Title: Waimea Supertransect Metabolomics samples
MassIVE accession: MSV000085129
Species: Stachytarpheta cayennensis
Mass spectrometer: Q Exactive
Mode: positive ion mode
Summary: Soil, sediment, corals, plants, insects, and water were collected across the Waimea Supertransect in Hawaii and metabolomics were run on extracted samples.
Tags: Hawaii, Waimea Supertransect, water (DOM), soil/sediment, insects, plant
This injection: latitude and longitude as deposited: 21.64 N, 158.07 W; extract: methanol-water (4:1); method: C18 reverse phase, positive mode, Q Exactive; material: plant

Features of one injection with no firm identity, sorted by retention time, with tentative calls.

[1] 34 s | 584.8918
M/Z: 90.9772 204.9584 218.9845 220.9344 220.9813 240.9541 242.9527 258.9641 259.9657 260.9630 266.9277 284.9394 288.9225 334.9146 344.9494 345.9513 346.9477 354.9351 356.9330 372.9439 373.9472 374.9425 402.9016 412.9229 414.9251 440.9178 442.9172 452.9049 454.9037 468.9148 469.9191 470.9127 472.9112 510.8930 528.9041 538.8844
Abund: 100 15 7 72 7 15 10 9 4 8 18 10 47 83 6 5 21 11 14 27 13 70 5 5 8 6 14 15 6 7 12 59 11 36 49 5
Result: Likely inorganic or metal-containing ion. (p = 0.80)

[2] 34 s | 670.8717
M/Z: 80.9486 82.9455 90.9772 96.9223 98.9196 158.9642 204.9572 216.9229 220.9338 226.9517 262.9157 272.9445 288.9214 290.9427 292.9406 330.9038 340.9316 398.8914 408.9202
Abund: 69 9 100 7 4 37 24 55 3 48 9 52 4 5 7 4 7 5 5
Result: Likely inorganic or metal-containing ion. (p = 0.65)

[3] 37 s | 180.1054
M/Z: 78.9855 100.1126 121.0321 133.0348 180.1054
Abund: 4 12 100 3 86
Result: Ion C7H18NO2S+, likely [M+H]+ of C7H17NO2S; structure open. (p = 0.71).
Peaks:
- 100.1126 = C6H14N+ (CH4O2S lost)
- 121.0321 = C4H9O2S+ (C3H9N lost)
- 180.1054 = precursor
